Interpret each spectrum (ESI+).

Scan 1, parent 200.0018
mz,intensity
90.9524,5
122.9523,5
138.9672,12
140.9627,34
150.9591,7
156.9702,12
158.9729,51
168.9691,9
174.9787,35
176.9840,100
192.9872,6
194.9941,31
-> Likely inorganic or metal-containing ion. Elutes at 2.4 min.

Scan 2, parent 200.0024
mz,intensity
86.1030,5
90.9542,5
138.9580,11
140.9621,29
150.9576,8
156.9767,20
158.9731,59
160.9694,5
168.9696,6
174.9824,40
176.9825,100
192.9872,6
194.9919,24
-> Likely inorganic or metal-containing ion. Elutes at 2.5 min.

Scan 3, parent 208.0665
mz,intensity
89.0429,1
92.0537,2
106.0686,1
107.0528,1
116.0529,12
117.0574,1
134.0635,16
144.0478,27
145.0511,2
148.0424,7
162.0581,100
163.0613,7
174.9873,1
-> Likely formula C7H13NO4S ([M+H]+, ion C7H14NO4S+). Elutes at 2.9 min.
Peak assignments: m/z 162.0581 C6H12NO2S+ loss of CH2O2; m/z 148.0424 C5H10NO2S+ loss of C2H4O2; m/z 144.0478 C6H10NOS+ loss of CH2O2 + H2O; m/z 134.0635 C5H12NOS+ loss of C2H2O3; m/z 116.0529 C5H10NS+ loss of C2H4O4

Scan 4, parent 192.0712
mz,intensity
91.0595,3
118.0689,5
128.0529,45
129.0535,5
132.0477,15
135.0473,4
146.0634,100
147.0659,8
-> Tentatively N-acetyl-dl-methionine, CSCCC(NC(C)=O)C(=O)O (C7H13NO3S, [M+H]+). Class: Carboxylic acids and derivatives. Elutes at 3.2 min.
Chance of each structure for C7H13NO3S [M+H]+: N-acetyl-dl-methionine, CSCCC(NC(C)=O)C(=O)O: 0.52; CC(=O)CNC(CCS)C(=O)O: 0.05; other: 0.43
Peak assignments: m/z 146.0634 C6H12NOS+ loss of CH2O2; m/z 135.0473 C5H11O2S+ loss of C2H3NO; m/z 132.0477 C5H10NOS+ loss of C2H4O2; m/z 128.0529 C6H10NS+ loss of CH2O2 + H2O; m/z 118.0689 C5H12NS+ loss of C2H2O3

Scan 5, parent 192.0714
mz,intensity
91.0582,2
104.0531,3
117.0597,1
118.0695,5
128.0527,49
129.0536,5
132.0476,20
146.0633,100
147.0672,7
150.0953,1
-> Likely formula C7H13NO3S ([M+H]+, ion C7H14NO3S+). A better scan would help confirm this. Elutes at 3.2 min.
Chance of each structure for C7H13NO3S [M+H]+: N-acetyl-dl-methionine, CSCCC(NC(C)=O)C(=O)O: 0.42; CC(=O)CNC(CCS)C(=O)O: 0.04; other: 0.54
Peak assignments: m/z 146.0633 C6H12NOS+ loss of CH2O2; m/z 132.0476 C5H10NOS+ loss of C2H4O2; m/z 128.0527 C6H10NS+ loss of CH2O2 + H2O; m/z 118.0695 C5H12NS+ loss of C2H2O3

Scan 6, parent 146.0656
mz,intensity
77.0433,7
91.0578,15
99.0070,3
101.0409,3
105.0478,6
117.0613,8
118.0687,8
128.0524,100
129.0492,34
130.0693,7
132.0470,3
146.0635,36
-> Best ion formula, uncertain: C6H12NOS+. The call may need more than this one scan. Elutes at 3.2 min.
Peak assignments: m/z 146.0635 precursor; m/z 128.0524 C6H10NS+ loss of H2O; m/z 118.0687 C5H12NS+ loss of CO; m/z 91.0578 C4H11S+ loss of C2HNO; m/z 77.0433 C3H9S+ loss of C3H3NO

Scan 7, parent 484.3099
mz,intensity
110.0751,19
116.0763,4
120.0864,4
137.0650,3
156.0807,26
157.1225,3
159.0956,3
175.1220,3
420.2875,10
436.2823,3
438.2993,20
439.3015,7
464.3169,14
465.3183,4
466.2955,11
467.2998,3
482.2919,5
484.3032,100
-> Ranked ion formulas (unconfirmed): C22H47NO8P+ 0.12. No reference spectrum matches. Elutes at 4.1 min.

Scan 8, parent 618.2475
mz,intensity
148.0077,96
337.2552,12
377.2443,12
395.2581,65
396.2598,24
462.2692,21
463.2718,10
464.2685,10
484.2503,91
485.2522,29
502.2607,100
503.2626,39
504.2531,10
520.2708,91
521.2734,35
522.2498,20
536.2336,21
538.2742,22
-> Best ion formula, uncertain: C26H46NNaO10PS+. Elutes at 4.4 min.
Chance of each structure for C26H46NO10PS [M+Na]+: CC(CCC(=O)NCCS(=O)(=O)O)C1CCC2C3C(O)CC4CC(OP(=O)(O)O)CCC4(C)C3CC(O)C12C: 0.15; other: 0.85
Peak assignments: m/z 148.0077 C4H6NO3S+

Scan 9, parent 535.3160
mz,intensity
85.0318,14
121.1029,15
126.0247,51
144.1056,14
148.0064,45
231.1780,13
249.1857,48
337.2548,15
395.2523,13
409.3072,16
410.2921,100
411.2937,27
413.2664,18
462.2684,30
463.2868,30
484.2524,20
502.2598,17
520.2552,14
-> No confident formula. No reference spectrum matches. Elutes at 4.7 min.

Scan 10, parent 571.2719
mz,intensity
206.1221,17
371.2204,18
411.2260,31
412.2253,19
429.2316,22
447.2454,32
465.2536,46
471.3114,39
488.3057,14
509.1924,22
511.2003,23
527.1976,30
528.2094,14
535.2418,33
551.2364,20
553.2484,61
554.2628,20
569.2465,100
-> Best ion formula, uncertain: C27H48KO8S+. Another ion of the same compound would help confirm this. Elutes at 5.1 min.

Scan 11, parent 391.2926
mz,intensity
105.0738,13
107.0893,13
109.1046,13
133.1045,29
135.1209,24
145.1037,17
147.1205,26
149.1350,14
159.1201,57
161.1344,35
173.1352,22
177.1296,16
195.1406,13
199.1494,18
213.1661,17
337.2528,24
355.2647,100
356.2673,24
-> No confident formula. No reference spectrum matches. Elutes at 5.1 min.

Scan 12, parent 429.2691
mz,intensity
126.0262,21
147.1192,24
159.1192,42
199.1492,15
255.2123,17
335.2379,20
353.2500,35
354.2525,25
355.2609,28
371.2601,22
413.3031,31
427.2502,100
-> Best ion formula, uncertain: C26H37O5+. A better scan would help confirm this. Elutes at 5.2 min.

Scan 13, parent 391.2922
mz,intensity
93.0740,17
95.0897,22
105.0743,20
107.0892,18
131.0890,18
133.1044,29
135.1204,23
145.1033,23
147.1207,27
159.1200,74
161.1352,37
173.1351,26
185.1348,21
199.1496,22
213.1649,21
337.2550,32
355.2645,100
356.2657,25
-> No confident formula. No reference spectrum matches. Elutes at 5.3 min.

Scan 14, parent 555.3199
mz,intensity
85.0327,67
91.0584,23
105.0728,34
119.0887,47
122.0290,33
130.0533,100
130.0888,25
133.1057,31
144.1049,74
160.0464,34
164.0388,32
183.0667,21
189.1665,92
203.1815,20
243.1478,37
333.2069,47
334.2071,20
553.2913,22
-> No confident formula. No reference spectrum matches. Elutes at 5.3 min.

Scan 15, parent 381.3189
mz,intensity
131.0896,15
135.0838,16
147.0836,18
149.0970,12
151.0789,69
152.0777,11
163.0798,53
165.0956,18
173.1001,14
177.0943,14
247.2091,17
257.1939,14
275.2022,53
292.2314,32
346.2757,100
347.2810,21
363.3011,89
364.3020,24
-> No confident formula. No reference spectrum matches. Elutes at 5.4 min.

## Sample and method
Organism or sample type: Mus musculus
Mass spectrometer: impact
Health: healthy
Treatment: uninfected control
Infection phase: pre
Latitude and longitude as deposited: 32.84 N, 117.26 W
Method: LC-MS C18 positive ESI, maXis Impact
Material: feces
Time: day 0 post-infection
Extract: 50% methanol
MassIVE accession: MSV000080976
